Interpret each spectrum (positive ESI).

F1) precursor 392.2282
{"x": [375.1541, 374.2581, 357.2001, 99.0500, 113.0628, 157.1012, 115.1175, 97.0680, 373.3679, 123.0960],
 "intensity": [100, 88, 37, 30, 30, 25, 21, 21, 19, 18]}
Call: Small ions: 157.1012 C12H13+. No formula scored well. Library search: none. Retention time: 2.1 min.

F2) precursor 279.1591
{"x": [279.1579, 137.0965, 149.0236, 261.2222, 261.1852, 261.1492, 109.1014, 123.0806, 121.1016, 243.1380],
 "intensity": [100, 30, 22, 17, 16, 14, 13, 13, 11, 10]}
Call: Likely formula C16H22O4 ([M+H]+, ion C16H23O4+). (p = 0.76). Retention time: 2.1 min.
Possible structures for C16H22O4 [M+H]+ (probability): Dibutyl phthalate, CCCCOC(=O)c1ccccc1C(=O)OCCCC, p=0.10; none of these, p=0.90
Peak assignments: 109.1014: C8H13+; 121.1016: C9H13+; 123.0806: C8H11O+; 137.0965: C9H13O+; 149.0236: C8H5O3+; 243.1380: C16H19O2+ (2 H2O lost); 261.1492: C16H21O3+ (H2O lost); 279.1579: C16H23O4+ precursor

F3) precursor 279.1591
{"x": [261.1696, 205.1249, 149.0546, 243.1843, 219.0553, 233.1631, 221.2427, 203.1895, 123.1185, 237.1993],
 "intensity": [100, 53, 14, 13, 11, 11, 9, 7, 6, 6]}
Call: The ion is C16H23O4+. A better scan would help confirm this. Much of the strong signal is not assigned to this ion. Retention time: 2.1 min.

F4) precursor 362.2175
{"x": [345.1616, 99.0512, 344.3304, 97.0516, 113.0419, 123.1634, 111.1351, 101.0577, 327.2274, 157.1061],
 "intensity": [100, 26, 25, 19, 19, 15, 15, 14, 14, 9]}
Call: The ion is C17H32NO7+. A better scan would help confirm this. Much of the strong signal is not assigned to this ion. Retention time: 2.2 min.

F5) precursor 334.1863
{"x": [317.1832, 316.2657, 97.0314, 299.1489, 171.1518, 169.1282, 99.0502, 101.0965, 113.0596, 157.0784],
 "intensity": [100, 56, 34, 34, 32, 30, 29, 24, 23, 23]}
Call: Precursor loses H2O + NH3 to 299.1489. Small ions: 113.0596 C6H9O2+, 101.0965 C6H13O+. No formula scored well. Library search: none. Retention time: 2.2 min.

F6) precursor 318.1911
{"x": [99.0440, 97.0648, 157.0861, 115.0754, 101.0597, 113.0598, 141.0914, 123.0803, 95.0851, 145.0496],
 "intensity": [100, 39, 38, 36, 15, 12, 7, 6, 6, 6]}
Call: Likely formula C15H24O6 ([M+NH4]+, ion C15H28NO6+). (p = 0.88). Retention time: 2.2 min.
Possible structures for C15H24O6 [M+NH4]+ (probability): CC=COC1C(C2COC(C)(C)O2)OC2OC(C)(C)OC21, p=0.11; none of these, p=0.89
Peak assignments: 95.0851: C7H11+; 97.0648: C6H9O+; 99.0440: C5H7O2+; 101.0597: C5H9O2+; 113.0598: C6H9O2+; 115.0754: C6H11O2+; 123.0803: C8H11O+; 141.0914: C8H13O2+; 145.0496: C6H9O4+; 157.0861: C8H13O3+

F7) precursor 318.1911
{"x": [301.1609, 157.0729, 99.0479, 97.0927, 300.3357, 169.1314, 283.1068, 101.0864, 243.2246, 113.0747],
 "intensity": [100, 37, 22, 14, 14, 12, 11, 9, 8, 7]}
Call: The ion is C15H28NO6+. A better scan would help confirm this. Retention time: 2.2 min.

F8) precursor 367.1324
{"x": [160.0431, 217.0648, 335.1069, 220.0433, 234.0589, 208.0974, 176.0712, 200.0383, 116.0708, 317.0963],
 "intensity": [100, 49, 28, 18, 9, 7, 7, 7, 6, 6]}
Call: [M+H]+ of C17H22N2O5S, probably COC(=O)C(NC(=O)Cc1ccccc1)C1NC(C(=O)O)C(C)(C)S1. Class: Carboxylic acids and derivatives. (p = 0.72). Retention time: 2.3 min.
Possible structures for C17H22N2O5S [M+H]+ (probability): COC(=O)C(NC(=O)Cc1ccccc1)C1NC(C(=O)O)C(C)(C)S1, p=0.72; none of these, p=0.28
Peak assignments: 116.0708: C5H10NO2+; 160.0431: C6H10NO2S+; 176.0712: C10H10NO2+; 200.0383: C8H10NO3S+; 208.0974: C11H14NO3+; 220.0433: C11H10NO2S+; 234.0589: C12H12NO2S+; 317.0963: C16H17N2O3S+ (CH6O2 lost); 335.1069: C16H19N2O4S+ (CH4O lost)

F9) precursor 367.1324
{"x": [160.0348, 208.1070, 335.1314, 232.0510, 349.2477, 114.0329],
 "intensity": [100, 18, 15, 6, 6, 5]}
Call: Tentatively COC(=O)C(NC(=O)Cc1ccccc1)C1NC(C(=O)O)C(C)(C)S1 (C17H22N2O5S, [M+H]+). A better scan would help confirm this. (p = 0.67). Retention time: 2.3 min.
Possible structures for C17H22N2O5S [M+H]+ (probability): COC(=O)C(NC(=O)Cc1ccccc1)C1NC(C(=O)O)C(C)(C)S1, p=0.67; none of these, p=0.33
Peak assignments: 160.0348: C10H8S+•

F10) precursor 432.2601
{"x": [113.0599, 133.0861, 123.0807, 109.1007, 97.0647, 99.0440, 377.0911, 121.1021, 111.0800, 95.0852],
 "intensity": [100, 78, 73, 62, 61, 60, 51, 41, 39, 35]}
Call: Small ions: 133.0861 C6H13O3+, 123.0807 C8H11O+, 113.0599 C6H9O2+, 99.0440 C5H7O2+, 97.0647 C6H9O+, 95.0852 C7H11+. Often a marker: 133.0861 (polyethylene glycol unit); isomers are possible. No formula scored well. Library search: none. Retention time: 2.3 min.

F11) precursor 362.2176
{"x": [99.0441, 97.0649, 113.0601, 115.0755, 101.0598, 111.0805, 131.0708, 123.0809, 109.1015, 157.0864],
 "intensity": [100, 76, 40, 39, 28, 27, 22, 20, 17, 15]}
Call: Likely formula C17H28O7 ([M+NH4]+, ion C17H32NO7+). (p = 0.79). Retention time: 2.4 min.
Peak assignments: 97.0649: C6H9O+; 99.0441: C5H7O2+; 101.0598: C5H9O2+; 109.1015: C8H13+; 111.0805: C7H11O+; 113.0601: C6H9O2+; 115.0755: C6H11O2+; 123.0809: C8H11O+; 131.0708: C6H11O3+; 157.0864: C8H13O3+

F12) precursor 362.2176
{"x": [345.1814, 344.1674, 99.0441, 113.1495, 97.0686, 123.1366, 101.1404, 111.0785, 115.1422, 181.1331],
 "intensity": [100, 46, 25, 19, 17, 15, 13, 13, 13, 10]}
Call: The ion is C17H32NO7+. A better scan would help confirm this. Much of the strong signal is not assigned to this ion. Retention time: 2.4 min.

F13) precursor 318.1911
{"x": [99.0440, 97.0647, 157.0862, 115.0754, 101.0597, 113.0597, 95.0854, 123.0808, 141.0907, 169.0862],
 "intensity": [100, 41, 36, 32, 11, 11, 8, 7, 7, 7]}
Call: Likely formula C15H24O6 ([M+NH4]+, ion C15H28NO6+). (p = 0.87). Retention time: 2.4 min.
Possible structures for C15H24O6 [M+NH4]+ (probability): CC=COC1C(C2COC(C)(C)O2)OC2OC(C)(C)OC21, p=0.11; none of these, p=0.89
Peak assignments: 95.0854: C7H11+; 97.0647: C6H9O+; 99.0440: C5H7O2+; 101.0597: C5H9O2+; 113.0597: C6H9O2+; 115.0754: C6H11O2+; 123.0808: C8H11O+; 141.0907: C8H13O2+; 157.0862: C8H13O3+; 169.0862: C9H13O3+

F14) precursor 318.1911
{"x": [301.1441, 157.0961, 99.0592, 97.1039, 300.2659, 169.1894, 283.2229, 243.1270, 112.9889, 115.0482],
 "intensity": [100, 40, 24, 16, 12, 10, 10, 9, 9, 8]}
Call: The ion is C15H28NO6+. A better scan would help confirm this. Much of the strong signal is not assigned to this ion. Retention time: 2.4 min.

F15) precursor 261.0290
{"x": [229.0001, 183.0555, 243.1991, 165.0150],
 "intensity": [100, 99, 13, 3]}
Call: Reads as metal adduct ion. A better scan would help confirm this. (p = 0.71). Retention time: 2.4 min.

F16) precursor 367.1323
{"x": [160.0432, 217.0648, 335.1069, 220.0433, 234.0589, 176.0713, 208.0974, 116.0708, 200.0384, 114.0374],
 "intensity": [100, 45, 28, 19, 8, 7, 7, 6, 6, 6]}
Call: [M+H]+ of C17H22N2O5S, probably COC(=O)C(NC(=O)Cc1ccccc1)C1NC(C(=O)O)C(C)(C)S1. Class: Carboxylic acids and derivatives. (p = 0.72). Retention time: 2.5 min.
Possible structures for C17H22N2O5S [M+H]+ (probability): COC(=O)C(NC(=O)Cc1ccccc1)C1NC(C(=O)O)C(C)(C)S1, p=0.72; none of these, p=0.28
Peak assignments: 114.0374: C5H8NS+; 116.0708: C5H10NO2+; 160.0432: C6H10NO2S+; 176.0713: C10H10NO2+; 200.0384: C8H10NO3S+; 208.0974: C11H14NO3+; 220.0433: C11H10NO2S+; 234.0589: C12H12NO2S+; 335.1069: C16H19N2O4S+ (CH4O lost)

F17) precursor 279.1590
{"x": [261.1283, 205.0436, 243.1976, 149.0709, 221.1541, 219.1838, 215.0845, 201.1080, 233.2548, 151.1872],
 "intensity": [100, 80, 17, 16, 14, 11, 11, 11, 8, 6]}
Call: The ion is C16H23O4+. A better scan would help confirm this. Much of the strong signal is not assigned to this ion. Retention time: 2.5 min.

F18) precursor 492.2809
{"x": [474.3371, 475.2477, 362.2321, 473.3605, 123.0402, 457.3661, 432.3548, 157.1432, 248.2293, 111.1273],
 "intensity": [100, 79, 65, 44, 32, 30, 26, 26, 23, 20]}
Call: The ion is C23H42NO10+. A better scan would help confirm this. Much of the strong signal is not assigned to this ion. Retention time: 2.5 min.

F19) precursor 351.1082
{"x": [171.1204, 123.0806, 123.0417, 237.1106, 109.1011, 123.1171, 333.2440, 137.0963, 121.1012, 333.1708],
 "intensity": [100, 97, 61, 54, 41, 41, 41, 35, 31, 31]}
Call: Tentative composition C15H21ClN2NaO4+. (p = 0.56). Retention time: 2.5 min.
Possible structures for C15H21ClN2O4 [M+Na]+ (probability): COC(=O)NC(CC(C)C)C(=O)Nc1cc(OC)ccc1Cl, p=0.34; none of these, p=0.66
Peak assignments: 109.1011: C8H13+; 121.1012: C9H13+; 123.0417: C5H8NaO2+; 123.0806: C8H11O+; 123.1171: C9H15+; 137.0963: C9H13O+; 237.1106: C11H18NaO4+

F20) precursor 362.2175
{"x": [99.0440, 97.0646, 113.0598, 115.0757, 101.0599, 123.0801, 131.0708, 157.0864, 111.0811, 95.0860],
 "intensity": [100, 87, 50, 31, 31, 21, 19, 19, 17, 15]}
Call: Likely formula C17H28O7 ([M+NH4]+, ion C17H32NO7+). (p = 0.80). Retention time: 2.5 min.
Peak assignments: 95.0860: C7H11+; 97.0646: C6H9O+; 99.0440: C5H7O2+; 101.0599: C5H9O2+; 111.0811: C7H11O+; 113.0598: C6H9O2+; 115.0757: C6H11O2+; 123.0801: C8H11O+; 131.0708: C6H11O3+; 157.0864: C8H13O3+

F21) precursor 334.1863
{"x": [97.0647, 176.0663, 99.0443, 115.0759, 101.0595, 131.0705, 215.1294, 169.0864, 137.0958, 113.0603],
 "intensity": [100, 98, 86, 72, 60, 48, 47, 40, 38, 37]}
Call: Tentative composition C15H28NO7+. The call may need more than this one scan. (p = 0.79). Retention time: 2.5 min.
Peak assignments: 97.0647: C6H9O+; 99.0443: C5H7O2+; 101.0595: C5H9O2+; 113.0603: C6H9O2+; 115.0759: C6H11O2+; 131.0705: C6H11O3+; 137.0958: C9H13O+; 169.0864: C9H13O3+

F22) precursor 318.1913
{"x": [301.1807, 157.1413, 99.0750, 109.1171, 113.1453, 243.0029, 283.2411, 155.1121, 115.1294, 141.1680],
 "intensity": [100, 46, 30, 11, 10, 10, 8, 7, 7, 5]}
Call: The ion is C15H28NO6+. A better scan would help confirm this. Much of the strong signal is not assigned to this ion. Retention time: 2.6 min.

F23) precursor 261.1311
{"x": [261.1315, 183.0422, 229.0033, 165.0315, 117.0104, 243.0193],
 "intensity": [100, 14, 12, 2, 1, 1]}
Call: The ion is C10H22NaO6+. Another ion of the same compound would help confirm this. Retention time: 2.6 min.

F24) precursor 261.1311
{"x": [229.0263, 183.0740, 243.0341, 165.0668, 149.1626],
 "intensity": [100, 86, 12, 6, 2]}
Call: The ion is C10H22NaO6+. Another ion of the same compound would help confirm this. Much of the strong signal is not assigned to this ion. Retention time: 2.6 min.

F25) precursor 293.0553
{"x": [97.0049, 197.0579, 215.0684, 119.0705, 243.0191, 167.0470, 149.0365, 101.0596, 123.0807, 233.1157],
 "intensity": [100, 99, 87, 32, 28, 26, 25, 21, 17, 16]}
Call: Small ions: 119.0705 C5H11O3+, 101.0596 C5H9O2+. No formula scored well. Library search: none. Retention time: 2.6 min.

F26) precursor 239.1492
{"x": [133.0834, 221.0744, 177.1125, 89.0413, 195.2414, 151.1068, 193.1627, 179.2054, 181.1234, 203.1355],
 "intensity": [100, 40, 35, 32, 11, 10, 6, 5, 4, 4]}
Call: The ion is C10H23O6+. A better scan would help confirm this. Much of the strong signal is not assigned to this ion. Retention time: 2.6 min.

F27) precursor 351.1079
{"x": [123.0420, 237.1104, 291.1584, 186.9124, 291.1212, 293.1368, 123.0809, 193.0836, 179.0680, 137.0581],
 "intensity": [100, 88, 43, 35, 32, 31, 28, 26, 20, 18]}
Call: Small ions: 123.0809 C8H11O+. No formula scored well. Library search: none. Retention time: 2.6 min.

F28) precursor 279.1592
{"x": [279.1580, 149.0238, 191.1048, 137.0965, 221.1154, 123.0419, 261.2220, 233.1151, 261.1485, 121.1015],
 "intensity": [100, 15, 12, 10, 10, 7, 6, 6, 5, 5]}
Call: The ion is C16H23O4+. A better scan would help confirm this. (p = 0.98). Retention time: 2.6 min.
Peak assignments: 121.1015: C9H13+; 137.0965: C9H13O+; 149.0238: C8H5O3+; 261.1485: C16H21O3+ (H2O lost); 279.1580: C16H23O4+ precursor

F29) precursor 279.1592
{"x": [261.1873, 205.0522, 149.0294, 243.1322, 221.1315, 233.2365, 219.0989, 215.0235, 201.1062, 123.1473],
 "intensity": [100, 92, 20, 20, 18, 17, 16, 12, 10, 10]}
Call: The ion is C16H23O4+. A better scan would help confirm this. Much of the strong signal is not assigned to this ion. Retention time: 2.7 min.

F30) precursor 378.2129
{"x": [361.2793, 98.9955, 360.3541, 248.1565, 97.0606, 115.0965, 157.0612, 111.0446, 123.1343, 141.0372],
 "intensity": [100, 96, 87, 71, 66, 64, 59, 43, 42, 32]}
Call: Small ions: 157.0612 C6H9N2O3+, 111.0446 C6H7O2+. No formula scored well. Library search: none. Retention time: 2.7 min.

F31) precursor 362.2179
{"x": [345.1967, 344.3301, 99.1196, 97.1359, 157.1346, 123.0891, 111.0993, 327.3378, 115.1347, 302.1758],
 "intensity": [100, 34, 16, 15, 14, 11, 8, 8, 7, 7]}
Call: The ion is C17H32NO7+. A better scan would help confirm this. Retention time: 2.7 min.

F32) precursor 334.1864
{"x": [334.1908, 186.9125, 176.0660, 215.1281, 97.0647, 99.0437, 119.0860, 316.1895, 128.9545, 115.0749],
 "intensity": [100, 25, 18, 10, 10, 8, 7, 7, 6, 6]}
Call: Small ions: 119.0860 C9H11+, 97.0647 C6H9O+. No formula scored well. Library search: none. Retention time: 2.7 min.

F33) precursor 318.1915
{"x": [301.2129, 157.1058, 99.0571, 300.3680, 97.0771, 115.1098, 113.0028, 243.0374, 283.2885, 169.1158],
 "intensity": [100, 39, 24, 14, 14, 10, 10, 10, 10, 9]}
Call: The ion is C15H28NO6+. A better scan would help confirm this. Much of the strong signal is not assigned to this ion. Retention time: 2.8 min.

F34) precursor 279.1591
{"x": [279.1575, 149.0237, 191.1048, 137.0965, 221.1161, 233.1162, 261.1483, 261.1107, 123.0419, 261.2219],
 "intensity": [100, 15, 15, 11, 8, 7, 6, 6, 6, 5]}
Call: The ion is C16H23O4+. A better scan would help confirm this. (p = 0.98). Retention time: 2.8 min.
Peak assignments: 137.0965: C9H13O+; 149.0237: C8H5O3+; 261.1483: C16H21O3+ (H2O lost); 279.1575: C16H23O4+ precursor

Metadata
Source: Homo sapiens
Mass spectrometer: LTQ Orbitrap Velos
Sample: treatment: Ebola virus infection; material: hepatocarcinoma cell line cells; time: 0 h; extract: chloroform/methanol lipid phase (MPLEx); method: lipidomics LC-MS/MS positive mode, LTQ Orbitrap Velos
Project: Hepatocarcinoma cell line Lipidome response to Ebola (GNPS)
Keywords: omics, lipidomics, Ebola
